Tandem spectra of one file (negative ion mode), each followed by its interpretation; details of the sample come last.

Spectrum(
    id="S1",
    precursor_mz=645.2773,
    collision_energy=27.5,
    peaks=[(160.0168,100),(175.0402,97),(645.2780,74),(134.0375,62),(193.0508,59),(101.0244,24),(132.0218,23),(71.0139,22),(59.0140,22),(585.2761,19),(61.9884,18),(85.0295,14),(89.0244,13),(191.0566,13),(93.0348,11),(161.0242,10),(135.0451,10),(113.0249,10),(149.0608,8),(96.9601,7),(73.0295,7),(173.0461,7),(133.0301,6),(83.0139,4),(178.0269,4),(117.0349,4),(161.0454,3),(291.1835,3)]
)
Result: Tentative formulas, best first: C30H45O15-, score 0.61. If C30H45O15-: assigned ions: 193.0508 C10H9O4-, 191.0566 C7H11O6-, 175.0402 C10H7O3-, 173.0461 C7H9O5-, 161.0242 C9H5O3-, 149.0608 C9H9O2-, 135.0451 C8H7O2-, 133.0301 C8H5O2-, 113.0249 C5H5O3-, 101.0244 C4H5O3-, 93.0348 C6H5O-, 89.0244 C3H5O3-, 85.0295 C4H5O2-, 83.0139 C4H3O2-, 73.0295 C3H5O2-, 71.0139 C3H3O2-, 59.0140 C2H3O2-.

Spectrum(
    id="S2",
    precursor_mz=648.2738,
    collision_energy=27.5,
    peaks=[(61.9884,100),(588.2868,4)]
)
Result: Tentative formulas, best first: C25H46NO18-, score 0.20.

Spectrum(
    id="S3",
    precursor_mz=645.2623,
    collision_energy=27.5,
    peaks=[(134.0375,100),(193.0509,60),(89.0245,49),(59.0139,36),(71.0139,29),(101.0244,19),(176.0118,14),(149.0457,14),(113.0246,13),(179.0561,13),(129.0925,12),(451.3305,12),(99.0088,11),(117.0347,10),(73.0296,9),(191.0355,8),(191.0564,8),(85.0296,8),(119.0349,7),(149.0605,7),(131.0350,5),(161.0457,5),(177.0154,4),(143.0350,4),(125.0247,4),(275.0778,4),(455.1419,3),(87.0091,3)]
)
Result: By mass alone: 149.0457 C5H9O5-, 131.0350 C5H7O4-, 129.0925 C7H13O2-, 119.0349 C4H7O4-, 113.0246 C5H5O3-, 101.0244 C4H5O3-, 99.0088 C4H3O3-, 89.0245 C3H5O3-, 85.0296 C4H5O2-, 73.0296 C3H5O2-, 71.0139 C3H3O2-, 59.0139 C2H3O2-. Often a marker: 89.0245 (lactate); isomers are possible.

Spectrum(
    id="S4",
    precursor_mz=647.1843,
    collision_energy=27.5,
    peaks=[(191.0563,100,"C7H11O6-"),(135.0453,28,"C8H7O2-"),(647.1824,27,"precursor"),(179.0350,20,"C9H7O4-"),(93.0345,11,"C6H5O-"),(96.9602,10),(85.0296,8,"C4H5O2-"),(161.0244,7,"C9H5O3-"),(87.0088,2),(483.0463,2)]
)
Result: C27H35O18-; most likely C27H36O18 as [M-H]-. No structure assigned.

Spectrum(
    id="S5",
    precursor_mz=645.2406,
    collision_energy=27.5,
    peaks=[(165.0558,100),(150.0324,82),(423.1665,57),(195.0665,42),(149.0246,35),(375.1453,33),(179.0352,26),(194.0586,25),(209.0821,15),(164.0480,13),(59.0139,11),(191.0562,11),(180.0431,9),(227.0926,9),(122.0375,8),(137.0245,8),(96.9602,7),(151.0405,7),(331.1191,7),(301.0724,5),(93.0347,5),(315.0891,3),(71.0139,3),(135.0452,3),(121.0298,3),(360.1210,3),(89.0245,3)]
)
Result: Tentative formulas, best first: C29H41O16-, score 0.75. If right, neutral C29H42O16, [M-H]-. If C29H41O16-: fragments: 423.1665 C21H27O9-, 375.1453 C20H23O7-, 331.1191 C18H19O6-, 301.0724 C16H13O6-, 227.0926 C11H15O5-, 209.0821 C11H13O4-, 195.0665 C10H11O4-, 191.0562 C7H11O6-, 179.0352 C9H7O4-, 165.0558 C9H9O3-, 151.0405 C8H7O3-, 149.0246 C8H5O3-, 137.0245 C7H5O3-, 93.0347 C6H5O-, 59.0139 C2H3O2-.

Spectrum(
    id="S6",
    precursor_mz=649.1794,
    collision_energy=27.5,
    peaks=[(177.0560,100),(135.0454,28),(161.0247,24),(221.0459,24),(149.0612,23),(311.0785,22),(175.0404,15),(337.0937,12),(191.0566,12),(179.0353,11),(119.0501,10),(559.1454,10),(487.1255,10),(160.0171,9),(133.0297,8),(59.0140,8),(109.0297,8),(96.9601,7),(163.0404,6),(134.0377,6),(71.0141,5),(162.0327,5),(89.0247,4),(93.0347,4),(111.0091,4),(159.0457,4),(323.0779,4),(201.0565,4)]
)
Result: By mass alone: 109.0297 C6H5O2-, 71.0141 C3H3O2-, 59.0140 C2H3O2-.

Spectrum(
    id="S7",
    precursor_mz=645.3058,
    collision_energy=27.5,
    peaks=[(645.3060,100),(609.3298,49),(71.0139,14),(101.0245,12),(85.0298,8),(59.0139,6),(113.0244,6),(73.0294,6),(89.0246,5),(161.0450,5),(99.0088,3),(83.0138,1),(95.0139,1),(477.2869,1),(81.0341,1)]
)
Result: Precursor loses HCl to 609.3298. By mass alone: 113.0244 C5H5O3-, 101.0245 C4H5O3-, 99.0088 C4H3O3-, 89.0246 C3H5O3-, 85.0298 C4H5O2-, 73.0294 C3H5O2-, 71.0139 C3H3O2-, 59.0139 C2H3O2-.

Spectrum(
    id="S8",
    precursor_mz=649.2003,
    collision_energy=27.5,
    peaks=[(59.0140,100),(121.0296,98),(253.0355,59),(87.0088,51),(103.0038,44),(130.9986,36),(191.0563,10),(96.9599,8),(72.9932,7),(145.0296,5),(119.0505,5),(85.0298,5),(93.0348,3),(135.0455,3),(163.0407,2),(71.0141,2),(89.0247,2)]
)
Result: By mass alone: 103.0038 C3H3O4-, 87.0088 C3H3O3-, 72.9932 C2HO3-, 59.0140 C2H3O2-. Tentative formulas, best first: C27H37O18-, score 0.48.

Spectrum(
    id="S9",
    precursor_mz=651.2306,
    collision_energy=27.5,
    peaks=[(89.0245,100,"C3H5O3-"),(71.0139,93,"C3H3O2-"),(59.0139,89,"C2H3O2-"),(293.0884,54,"C11H17O9-"),(125.0245,49,"C6H5O3-"),(136.0168,48,"C7H4O3-•"),(151.0403,47,"C8H7O3-"),(233.0668,43,"C9H13O7-"),(99.0089,23,"C4H3O3-"),(97.0295,22,"C5H5O2-"),(101.0246,16,"C4H5O3-"),(73.0294,15,"C3H5O2-"),(115.0403,15,"C5H7O3-"),(85.0297,13,"C4H5O2-"),(69.0346,13,"C4H5O-"),(191.0564,12,"C7H11O6-"),(149.0463,11,"C5H9O5-"),(131.0351,9,"C5H7O4-"),(83.0140,7,"C4H3O2-"),(113.0249,7,"C5H5O3-"),(357.1353,7,"C20H21O6-"),(81.0347,5,"C5H5O-"),(135.0453,5,"C8H7O2-"),(75.0088,5,"C2H3O3-"),(72.9931,4,"C2HO3-"),(87.0091,4,"C3H3O3-"),(99.0452,4),(58.0060,4)]
)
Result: Tentatively COc1cc(C2OCC3C(c4ccc(OC5OC(COC6OCC(O)(CO)C6O)C(O)C(O)C5O)c(OC)c4)OCC23)ccc1O or a related isomer (C31H40O15, [M-H]-). Class: Lignan glycosides.
Possible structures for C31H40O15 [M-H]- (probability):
COc1cc(C2OCC3C(c4ccc(OC5OC(COC6OCC(O)(CO)C6O)C(O)C(O)C5O)c(OC)c4)OCC23)ccc1O (0.56)
none of these (0.44)

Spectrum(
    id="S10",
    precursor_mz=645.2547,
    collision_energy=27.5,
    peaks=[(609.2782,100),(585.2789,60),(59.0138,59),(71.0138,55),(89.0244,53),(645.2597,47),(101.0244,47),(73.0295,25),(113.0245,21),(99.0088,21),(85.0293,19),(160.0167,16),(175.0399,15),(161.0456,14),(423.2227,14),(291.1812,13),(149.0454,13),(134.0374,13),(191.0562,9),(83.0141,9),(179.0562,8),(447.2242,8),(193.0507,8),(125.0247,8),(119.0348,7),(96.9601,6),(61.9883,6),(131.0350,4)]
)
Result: Precursor loses HCl to 609.2782. By mass alone: 161.0456 C6H9O5-, 125.0247 C6H5O3-, 113.0245 C5H5O3-, 101.0244 C4H5O3-, 99.0088 C4H3O3-, 89.0244 C3H5O3-, 85.0293 C4H5O2-, 83.0141 C4H3O2-, 73.0295 C3H5O2-, 71.0138 C3H3O2-, 59.0138 C2H3O2-. Often a marker: 113.0245 (hexuronic acid or hexose fragment), 89.0244 (lactate); isomers are possible.

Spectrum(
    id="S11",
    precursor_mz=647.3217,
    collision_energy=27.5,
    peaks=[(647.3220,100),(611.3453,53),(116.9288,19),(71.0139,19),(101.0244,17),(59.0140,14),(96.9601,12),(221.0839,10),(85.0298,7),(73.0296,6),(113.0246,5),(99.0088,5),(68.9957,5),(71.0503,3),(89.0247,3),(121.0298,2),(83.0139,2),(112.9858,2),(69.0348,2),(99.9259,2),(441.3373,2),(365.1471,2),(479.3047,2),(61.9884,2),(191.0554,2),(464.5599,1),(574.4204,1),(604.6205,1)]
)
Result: Precursor loses HCl to 611.3453. By mass alone: 113.0246 C5H5O3-, 101.0244 C4H5O3-, 99.0088 C4H3O3-, 85.0298 C4H5O2-, 73.0296 C3H5O2-, 71.0503 C4H7O-, 71.0139 C3H3O2-, 59.0140 C2H3O2-.

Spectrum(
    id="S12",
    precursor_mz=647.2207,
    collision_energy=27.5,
    peaks=[(191.0565,100,"C7H11O6-"),(353.0887,22,"C16H17O9-"),(135.0454,17,"C8H7O2-"),(173.0457,17,"C7H9O5-"),(179.0352,11,"C9H7O4-"),(93.0346,7,"C6H5O-"),(85.0296,7,"C4H5O2-"),(161.0246,2),(87.0087,2),(111.0452,2),(127.0402,2),(59.0139,2)]
)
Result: C28H39O17-; most likely C28H40O17 as [M-H]-. No structure assigned.

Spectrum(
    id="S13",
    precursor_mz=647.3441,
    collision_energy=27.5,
    peaks=[(611.3671,100),(647.3419,82,"precursor"),(59.0139,56,"C2H3O2-"),(89.0245,56,"C3H5O3-"),(71.0138,43,"C3H3O2-"),(101.0246,31,"C4H5O3-"),(149.0454,23,"C5H9O5-"),(96.9601,22),(99.0089,22,"C4H3O3-"),(61.9883,20),(73.0296,19,"C3H5O2-"),(113.0246,16,"C5H5O3-"),(116.9286,16),(191.0565,15,"C7H11O6-"),(587.3078,14),(85.0296,7,"C4H5O2-"),(131.0351,5,"C5H7O4-"),(173.0450,4,"C7H9O5-"),(612.3722,4),(98.9558,4),(93.0347,4),(83.0138,3),(55.0188,3),(175.8320,3),(87.0089,3),(161.0463,3),(57.0346,3),(578.4443,3)]
)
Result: Best ion formula, uncertain: C35H51O11-.

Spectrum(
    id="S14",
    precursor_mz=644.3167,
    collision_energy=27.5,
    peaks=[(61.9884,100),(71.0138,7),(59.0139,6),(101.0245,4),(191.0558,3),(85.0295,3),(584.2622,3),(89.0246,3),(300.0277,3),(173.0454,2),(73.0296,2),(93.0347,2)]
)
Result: By mass alone: 71.0138 C3H3O2-, 59.0139 C2H3O2-.

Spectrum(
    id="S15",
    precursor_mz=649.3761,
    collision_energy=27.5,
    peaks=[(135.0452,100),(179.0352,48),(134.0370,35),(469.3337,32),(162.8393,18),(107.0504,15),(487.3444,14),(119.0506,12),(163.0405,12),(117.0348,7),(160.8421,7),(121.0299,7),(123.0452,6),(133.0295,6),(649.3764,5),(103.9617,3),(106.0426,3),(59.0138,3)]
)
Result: By mass alone: 123.0452 C7H7O2-, 107.0504 C7H7O-. Tentative formulas, best first: C39H53O8-, score 0.18.

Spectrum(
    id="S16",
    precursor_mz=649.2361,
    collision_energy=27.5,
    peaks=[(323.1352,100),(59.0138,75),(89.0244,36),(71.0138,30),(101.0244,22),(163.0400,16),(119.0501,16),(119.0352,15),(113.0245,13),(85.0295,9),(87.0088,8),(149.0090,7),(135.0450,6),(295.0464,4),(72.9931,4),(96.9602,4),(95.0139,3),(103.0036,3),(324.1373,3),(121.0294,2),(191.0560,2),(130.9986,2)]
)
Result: Tentative formulas, best first: C28H41O17-, score 0.62. If C28H41O17-: fragment formulas: 323.1352 C13H23O9-, 295.0464 C13H11O8-, 163.0400 C9H7O3-, 149.0090 C4H5O6-, 135.0450 C8H7O2-, 119.0501 C8H7O-, 119.0352 C4H7O4-, 113.0245 C5H5O3-, 101.0244 C4H5O3-, 89.0244 C3H5O3-, 87.0088 C3H3O3-, 85.0295 C4H5O2-, 72.9931 C2HO3-, 71.0138 C3H3O2-, 59.0138 C2H3O2-.

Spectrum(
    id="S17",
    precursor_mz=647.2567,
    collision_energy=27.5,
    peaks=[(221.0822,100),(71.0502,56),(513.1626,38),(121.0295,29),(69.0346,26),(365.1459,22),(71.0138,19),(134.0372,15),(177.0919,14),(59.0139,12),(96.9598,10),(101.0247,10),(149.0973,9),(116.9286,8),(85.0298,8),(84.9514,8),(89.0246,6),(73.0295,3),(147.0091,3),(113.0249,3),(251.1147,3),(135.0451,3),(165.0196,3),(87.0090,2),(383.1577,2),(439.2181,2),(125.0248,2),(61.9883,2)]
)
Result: Tentative formulas, best first: C29H43O16-, score 0.64. If C29H43O16-: fragment formulas: 513.1626 C23H29O13-, 365.1459 C15H25O10-, 221.0822 C12H13O4-, 177.0919 C11H13O2-, 149.0973 C10H13O-, 121.0295 C7H5O2-, 101.0247 C4H5O3-, 89.0246 C3H5O3-, 85.0298 C4H5O2-, 71.0502 C4H7O-, 71.0138 C3H3O2-, 69.0346 C4H5O-, 59.0139 C2H3O2-.

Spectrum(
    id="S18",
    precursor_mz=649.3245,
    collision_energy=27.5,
    peaks=[(59.0139,100,"C2H3O2-"),(529.2841,14),(511.2705,10,"C30H39O7-"),(85.0299,4,"C4H5O2-"),(336.6623,2),(52.0098,2),(126.0533,2),(575.2389,2),(63.9734,2),(225.2223,2)]
)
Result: Best ion formula, uncertain: C34H49O12-.

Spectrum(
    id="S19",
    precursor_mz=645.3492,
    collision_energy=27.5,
    peaks=[(585.3292,100,"C30H49O11-"),(71.0139,37,"C3H3O2-"),(101.0245,26,"C4H5O3-"),(85.0297,20,"C4H5O2-"),(113.0247,18,"C5H5O3-"),(59.0139,18,"C2H3O2-"),(73.0295,15,"C3H5O2-"),(114.9341,11),(68.9958,11),(161.0457,9,"C6H9O5-"),(99.0087,8,"C4H3O3-"),(112.9859,7),(83.0139,7,"C4H3O2-"),(89.0245,6,"C3H5O3-"),(609.3293,5,"C32H49O11-"),(453.2870,5,"C25H41O7-"),(55.0190,4,"C3H3O-"),(115.0403,3)]
)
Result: C32H53O13-; most likely C30H50O11 as [M+CH3COO]-. No structure assigned.

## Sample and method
Study organism: Crataegus pinnatifida
Instrument: Q Exactive
Data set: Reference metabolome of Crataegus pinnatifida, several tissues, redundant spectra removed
